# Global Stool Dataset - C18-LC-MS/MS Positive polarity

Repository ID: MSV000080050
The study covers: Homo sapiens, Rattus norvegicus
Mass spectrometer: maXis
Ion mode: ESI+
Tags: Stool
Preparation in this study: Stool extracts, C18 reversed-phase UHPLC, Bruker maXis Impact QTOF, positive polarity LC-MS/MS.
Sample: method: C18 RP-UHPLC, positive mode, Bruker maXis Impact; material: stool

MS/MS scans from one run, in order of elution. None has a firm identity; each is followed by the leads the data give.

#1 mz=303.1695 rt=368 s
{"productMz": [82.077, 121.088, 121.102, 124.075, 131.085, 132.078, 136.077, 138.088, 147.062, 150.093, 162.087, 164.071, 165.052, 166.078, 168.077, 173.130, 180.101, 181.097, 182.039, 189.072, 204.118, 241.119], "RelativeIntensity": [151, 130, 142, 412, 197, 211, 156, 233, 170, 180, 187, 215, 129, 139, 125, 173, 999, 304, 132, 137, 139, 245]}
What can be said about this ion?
Tentative composition C17H23N2O3+.

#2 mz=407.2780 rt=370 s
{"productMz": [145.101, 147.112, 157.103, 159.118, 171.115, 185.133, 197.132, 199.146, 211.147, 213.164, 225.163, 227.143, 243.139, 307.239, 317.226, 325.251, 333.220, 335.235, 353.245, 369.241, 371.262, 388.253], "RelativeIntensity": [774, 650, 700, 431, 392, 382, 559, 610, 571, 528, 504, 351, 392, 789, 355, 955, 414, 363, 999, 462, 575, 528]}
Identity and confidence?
Ion formula C24H39O5+; adduct and structure open.

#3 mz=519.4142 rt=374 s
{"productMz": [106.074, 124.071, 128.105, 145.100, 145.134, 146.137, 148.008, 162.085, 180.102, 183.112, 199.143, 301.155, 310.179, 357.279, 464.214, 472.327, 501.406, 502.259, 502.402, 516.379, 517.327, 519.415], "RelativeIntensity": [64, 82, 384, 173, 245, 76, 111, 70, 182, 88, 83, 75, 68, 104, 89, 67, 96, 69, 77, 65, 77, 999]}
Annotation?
Tentative composition C31H55N2O4+.

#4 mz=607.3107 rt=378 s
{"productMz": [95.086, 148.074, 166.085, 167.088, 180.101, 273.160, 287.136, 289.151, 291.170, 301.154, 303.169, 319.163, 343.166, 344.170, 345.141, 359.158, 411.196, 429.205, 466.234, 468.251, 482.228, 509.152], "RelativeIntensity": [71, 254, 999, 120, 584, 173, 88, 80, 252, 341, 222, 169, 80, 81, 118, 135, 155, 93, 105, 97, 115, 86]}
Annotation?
Likely formula C33H42N4O7 ([M+H]+, ion C33H43N4O7+). Likely class: Tetrapyrroles and derivatives. (p = 0.87).
Annotated peaks: 95.086 C7H11+ | 166.085 C9H12NO2+ | 180.101 C10H14NO2+ | 273.160 C16H21N2O2+ | 291.170 C16H23N2O3+ | 301.154 C17H21N2O3+ | 303.169 C17H23N2O3+ | 319.163 C17H23N2O4+ | 344.170 C16H26NO7+ | 345.141 C13H21N4O7+ | 359.158 C19H23N2O5+ | 411.196 C28H27O3+ | 429.205 C28H29O4+ | 468.251 C31H34NO3+

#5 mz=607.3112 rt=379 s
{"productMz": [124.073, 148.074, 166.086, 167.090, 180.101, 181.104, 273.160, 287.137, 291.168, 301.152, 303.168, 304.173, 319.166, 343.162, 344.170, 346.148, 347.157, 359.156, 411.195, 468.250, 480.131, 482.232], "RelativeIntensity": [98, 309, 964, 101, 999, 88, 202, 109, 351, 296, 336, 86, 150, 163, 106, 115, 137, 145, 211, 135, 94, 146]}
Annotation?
Likely formula C33H42N4O7 ([M+H]+, ion C33H43N4O7+). (p = 0.89).
Annotated peaks: 148.074 C7H8N4+• | 166.086 C9H12NO2+ | 180.101 C10H14NO2+ | 273.160 C16H21N2O2+ | 287.137 C16H19N2O3+ | 291.168 C16H23N2O3+ | 301.152 C17H21N2O3+ | 303.168 C17H23N2O3+ | 343.162 C19H23N2O4+ | 344.170 C16H26NO7+ | 346.148 C13H22N4O7+• | 359.156 C14H23N4O7+ | 411.195 C28H27O3+ | 482.232 C31H32NO4+

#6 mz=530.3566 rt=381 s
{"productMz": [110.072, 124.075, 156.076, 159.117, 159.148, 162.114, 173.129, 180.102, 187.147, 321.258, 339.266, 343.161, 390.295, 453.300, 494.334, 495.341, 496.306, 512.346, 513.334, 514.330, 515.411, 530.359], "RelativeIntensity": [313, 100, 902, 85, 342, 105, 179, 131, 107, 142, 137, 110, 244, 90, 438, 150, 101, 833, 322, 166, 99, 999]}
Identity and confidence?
Likely formula C30H47N3O5 ([M+H]+, ion C30H48N3O5+). (p = 0.95).
Annotated peaks: 110.072 C5H8N3+ | 124.075 C7H10NO+ | 156.076 C6H10N3O2+ | 159.117 C12H15+ | 159.148 C8H19N2O+ | 162.114 C10H14N2+• | 180.102 C10H14NO2+ | 187.147 C14H19+ | 339.266 C24H35O+ | 390.295 C19H40N3O5+ | 453.300 C29H41O4+ (CH7N3O lost) | 494.334 C30H44N3O3+ (2 H2O lost) | 495.341 C30H45N3O3+• | 512.346 C30H46N3O4+ (H2O lost) | 530.359 C30H48N3O5+ (precursor)
Ranked candidates for C30H47N3O5 [M+H]+: CC(CCC(=O)O)C1CCC2C3C(O)CC4CC(NC(Cc5cnc[nH]5)C(=O)O)CCC4(C)C3CCC12C (0.08) | His-CDCA, CC(CCC(=O)NC(Cc1cnc[nH]1)C(=O)O)C1CCC2C3C(O)CC4CC(O)CCC4(C)C3CCC12C (0.07) | not listed (0.85)

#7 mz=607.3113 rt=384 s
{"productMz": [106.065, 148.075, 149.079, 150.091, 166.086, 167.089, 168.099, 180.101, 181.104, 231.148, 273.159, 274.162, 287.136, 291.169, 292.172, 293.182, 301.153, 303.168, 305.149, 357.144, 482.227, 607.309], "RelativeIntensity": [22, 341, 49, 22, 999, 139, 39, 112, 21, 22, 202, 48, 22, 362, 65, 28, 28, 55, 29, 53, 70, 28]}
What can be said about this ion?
Likely formula C33H42N4O7 ([M+H]+, ion C33H43N4O7+). Likely class: Tetrapyrroles and derivatives. (p = 0.72).
Annotated peaks: 148.075 C9H10NO+ | 166.086 C9H12NO2+ | 180.101 C10H14NO2+ | 273.159 C16H21N2O2+ | 291.169 C16H23N2O3+ | 303.168 C17H23N2O3+ | 357.144 C19H21N2O5+ | 482.227 C26H32N3O6+ | 607.309 C33H43N4O7+ (precursor)

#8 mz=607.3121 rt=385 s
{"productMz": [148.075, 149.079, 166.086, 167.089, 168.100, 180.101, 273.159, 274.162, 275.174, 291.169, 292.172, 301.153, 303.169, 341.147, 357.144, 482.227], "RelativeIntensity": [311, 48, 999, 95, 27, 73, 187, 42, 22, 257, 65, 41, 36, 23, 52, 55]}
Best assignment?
Likely formula C33H42N4O7 ([M+H]+, ion C33H43N4O7+). (p = 0.72).
Annotated peaks: 148.075 C9H10NO+ | 166.086 C9H12NO2+ | 180.101 C10H14NO2+ | 273.159 C16H21N2O2+ | 291.169 C16H23N2O3+ | 301.153 C17H21N2O3+ | 357.144 C19H21N2O5+ | 482.227 C26H32N3O6+

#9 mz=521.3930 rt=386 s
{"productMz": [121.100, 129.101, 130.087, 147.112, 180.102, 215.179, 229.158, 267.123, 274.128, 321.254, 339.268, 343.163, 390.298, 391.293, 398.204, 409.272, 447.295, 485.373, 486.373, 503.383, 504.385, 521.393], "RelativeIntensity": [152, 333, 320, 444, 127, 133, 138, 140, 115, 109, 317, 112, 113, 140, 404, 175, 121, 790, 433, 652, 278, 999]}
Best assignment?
[M+H]+ of C30H52N2O5; a weak lead is Lys-DCA, CC(CCC(=O)NC(CCCCN)C(=O)O)C1CCC2C3CCC4CC(O)CCC4(C)C3CC(O)C12C or something close to it. (p = 0.60).
Annotated peaks: 121.100 C9H13+ | 130.087 C6H12NO2+ | 147.112 C6H15N2O2+ | 180.102 C10H14NO2+ | 215.179 C16H23+ | 229.158 C16H21O+ | 267.123 C14H19O5+ | 321.254 C19H33N2O2+ | 390.298 C24H40NO3+ | 391.293 C23H39N2O3+ | 447.295 C26H41NO5+• | 485.373 C30H49N2O3+ (2 H2O lost) | 503.383 C30H51N2O4+ (H2O lost) | 521.393 C30H53N2O5+ (precursor)
Ranked candidates for C30H52N2O5 [M+H]+: Lys-DCA, CC(CCC(=O)NC(CCCCN)C(=O)O)C1CCC2C3CCC4CC(O)CCC4(C)C3CC(O)C12C (0.10) | Lys-CDCA, CC(CCC(=O)NC(CCCCN)C(=O)O)C1CCC2C3C(O)CC4CC(O)CCC4(C)C3CCC12C (0.05) | CC(CCC(=O)NCCCCC(N)C(=O)O)C1CCC2C3C(O)CC4CC(O)CCC4(C)C3CCC12C (in silico) (0.05) | CC(CCC(=O)NC(CCCCN)C(=O)O)C1CCC2C3C(O)CC4CCCCC4(C)C3CC(O)C12C (in silico) (0.03) | not listed (0.77)

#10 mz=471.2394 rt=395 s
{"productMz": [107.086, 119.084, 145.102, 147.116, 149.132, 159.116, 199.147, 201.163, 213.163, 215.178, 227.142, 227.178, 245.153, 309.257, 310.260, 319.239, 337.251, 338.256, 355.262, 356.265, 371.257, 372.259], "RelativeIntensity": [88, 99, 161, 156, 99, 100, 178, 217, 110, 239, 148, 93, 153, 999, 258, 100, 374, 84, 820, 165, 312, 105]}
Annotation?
Likely formula C24H38O7S ([M+H]+, ion C24H39O7S+). (p = 0.84).
Annotated peaks: 107.086 C8H11+ | 119.084 C9H11+ | 145.102 C11H13+ | 147.116 C11H15+ | 149.132 C11H17+ | 159.116 C12H15+ | 199.147 C15H19+ | 201.163 C15H21+ | 213.163 C16H21+ | 215.178 C16H23+ | 227.142 C16H19O+ | 227.178 C17H23+ | 245.153 C16H21O2+ | 309.257 C23H33+ | 371.257 C24H35O3+ (H4O4S lost)
Ranked candidates for C24H38O7S [M+H]+: CC(CCC(=O)O)C1CCC2C3CCC4CC(OS(=O)(=O)O)CCC4(C)C3CC(=O)C12C (in silico) (0.13) | not listed (0.87)

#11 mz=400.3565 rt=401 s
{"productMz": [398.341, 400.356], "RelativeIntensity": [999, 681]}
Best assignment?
Ion formula C27H46NO+; adduct and structure open.

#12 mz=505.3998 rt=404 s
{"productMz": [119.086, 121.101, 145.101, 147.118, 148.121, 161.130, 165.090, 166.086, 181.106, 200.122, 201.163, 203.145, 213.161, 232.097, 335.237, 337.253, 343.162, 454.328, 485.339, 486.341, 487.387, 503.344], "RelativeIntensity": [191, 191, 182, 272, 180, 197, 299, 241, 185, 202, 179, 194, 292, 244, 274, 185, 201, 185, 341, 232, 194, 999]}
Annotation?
Tentative composition C30H53N2O4+. This scan alone may not settle the call.

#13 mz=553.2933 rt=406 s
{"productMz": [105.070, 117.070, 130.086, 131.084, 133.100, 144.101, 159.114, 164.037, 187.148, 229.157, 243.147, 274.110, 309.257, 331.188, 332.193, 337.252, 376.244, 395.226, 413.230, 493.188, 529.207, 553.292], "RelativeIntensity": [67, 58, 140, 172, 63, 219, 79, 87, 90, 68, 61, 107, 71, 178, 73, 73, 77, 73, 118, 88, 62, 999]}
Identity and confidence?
Small ions: 131.084 C10H11+, 117.070 C9H9+, 105.070 C8H9+. No formula scored well. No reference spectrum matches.

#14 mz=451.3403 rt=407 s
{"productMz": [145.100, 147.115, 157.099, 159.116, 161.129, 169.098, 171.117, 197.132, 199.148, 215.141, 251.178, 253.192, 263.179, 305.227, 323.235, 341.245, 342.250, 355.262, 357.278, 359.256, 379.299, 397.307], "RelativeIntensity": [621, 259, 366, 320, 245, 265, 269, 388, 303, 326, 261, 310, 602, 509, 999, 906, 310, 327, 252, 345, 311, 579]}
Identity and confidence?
Ion formula C27H47O5+; adduct and structure open. This scan alone may not settle the call. Much of the strong signal is not assigned to this ion.

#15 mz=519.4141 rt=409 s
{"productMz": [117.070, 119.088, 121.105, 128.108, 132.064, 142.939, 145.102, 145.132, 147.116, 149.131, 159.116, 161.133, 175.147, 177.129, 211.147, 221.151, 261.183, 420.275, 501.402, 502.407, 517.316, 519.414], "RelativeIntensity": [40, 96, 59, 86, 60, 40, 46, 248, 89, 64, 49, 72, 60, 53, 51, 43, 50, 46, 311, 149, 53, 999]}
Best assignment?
Tentative composition C31H55N2O4+. This scan alone may not settle the call.

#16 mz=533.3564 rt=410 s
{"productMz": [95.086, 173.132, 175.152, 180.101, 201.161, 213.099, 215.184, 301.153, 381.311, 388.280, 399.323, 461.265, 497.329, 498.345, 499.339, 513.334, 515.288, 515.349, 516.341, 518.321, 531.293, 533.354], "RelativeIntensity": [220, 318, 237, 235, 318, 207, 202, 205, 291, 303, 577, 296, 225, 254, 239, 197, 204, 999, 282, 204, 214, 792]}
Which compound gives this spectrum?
Tentative composition C30H49N2O6+. (p = 0.54).
Annotated peaks: 95.086 C7H11+ | 173.132 C13H17+ | 180.101 C10H14NO2+ | 213.099 C10H15NO4+• | 301.153 C17H21N2O3+ | 381.311 C22H41N2O3+ | 399.323 C27H43O2+ | 461.265 C25H37N2O6+ (C5H12 lost) | 498.345 C30H46N2O4+• | 515.349 C30H47N2O5+ (H2O lost) | 533.354 C30H49N2O6+ (precursor)

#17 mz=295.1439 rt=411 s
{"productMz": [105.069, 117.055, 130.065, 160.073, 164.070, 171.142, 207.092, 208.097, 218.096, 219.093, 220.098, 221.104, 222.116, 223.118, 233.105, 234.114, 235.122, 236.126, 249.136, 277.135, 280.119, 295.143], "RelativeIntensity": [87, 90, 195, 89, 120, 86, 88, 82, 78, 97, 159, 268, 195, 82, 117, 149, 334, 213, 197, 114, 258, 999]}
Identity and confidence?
Ion formula C18H19N2O2+; adduct and structure open.

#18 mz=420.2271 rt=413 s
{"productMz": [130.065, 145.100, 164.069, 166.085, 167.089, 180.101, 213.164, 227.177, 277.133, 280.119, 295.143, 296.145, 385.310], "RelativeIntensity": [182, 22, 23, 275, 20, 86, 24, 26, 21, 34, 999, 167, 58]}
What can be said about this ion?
Tentative composition C25H30N3O3+. (p = 0.61).
Annotated peaks: 130.065 C9H8N+ | 166.085 C9H12NO2+ | 180.101 C10H14NO2+ | 295.143 C18H19N2O2+

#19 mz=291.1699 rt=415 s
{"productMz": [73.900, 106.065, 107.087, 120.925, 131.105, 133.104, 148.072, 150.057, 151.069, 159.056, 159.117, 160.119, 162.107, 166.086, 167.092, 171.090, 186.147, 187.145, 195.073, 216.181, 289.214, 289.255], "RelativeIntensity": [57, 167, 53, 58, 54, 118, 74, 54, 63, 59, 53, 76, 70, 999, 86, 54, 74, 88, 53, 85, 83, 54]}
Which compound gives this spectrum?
Likely formula C16H22N2O3 ([M+H]+, ion C16H23N2O3+). (p = 0.78).
Annotated peaks: 106.065 C7H8N+ | 159.056 C9H7N2O+ | 166.086 C9H12NO2+ | 171.090 C11H11N2+

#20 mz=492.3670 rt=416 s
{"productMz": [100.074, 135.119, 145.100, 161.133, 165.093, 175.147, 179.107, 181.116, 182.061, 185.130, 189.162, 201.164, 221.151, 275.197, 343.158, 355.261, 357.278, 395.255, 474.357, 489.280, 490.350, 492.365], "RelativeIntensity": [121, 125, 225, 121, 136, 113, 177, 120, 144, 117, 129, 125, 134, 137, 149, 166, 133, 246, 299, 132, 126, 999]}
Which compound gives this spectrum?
Tentative composition C29H50NO5+.

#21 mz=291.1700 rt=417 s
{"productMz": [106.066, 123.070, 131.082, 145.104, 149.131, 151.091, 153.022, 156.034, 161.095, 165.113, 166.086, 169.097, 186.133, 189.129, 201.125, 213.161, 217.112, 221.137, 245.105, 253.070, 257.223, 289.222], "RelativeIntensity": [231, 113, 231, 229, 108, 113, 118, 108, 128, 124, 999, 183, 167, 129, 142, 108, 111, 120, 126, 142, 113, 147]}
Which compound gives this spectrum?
Tentative composition C16H23N2O3+.

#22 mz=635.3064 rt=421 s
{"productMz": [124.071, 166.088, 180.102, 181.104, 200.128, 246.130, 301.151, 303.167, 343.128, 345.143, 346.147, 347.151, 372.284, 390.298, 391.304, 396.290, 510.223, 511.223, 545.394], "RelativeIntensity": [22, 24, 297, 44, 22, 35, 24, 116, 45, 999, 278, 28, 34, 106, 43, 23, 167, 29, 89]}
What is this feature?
Likely formula C34H42N4O8 ([M+H]+, ion C34H43N4O8+). Likely class: Tetrapyrroles and derivatives. (p = 0.83).
Annotated peaks: 180.102 C10H14NO2+ | 303.167 C17H23N2O3+ | 343.128 C18H19N2O5+ | 345.143 C18H21N2O5+
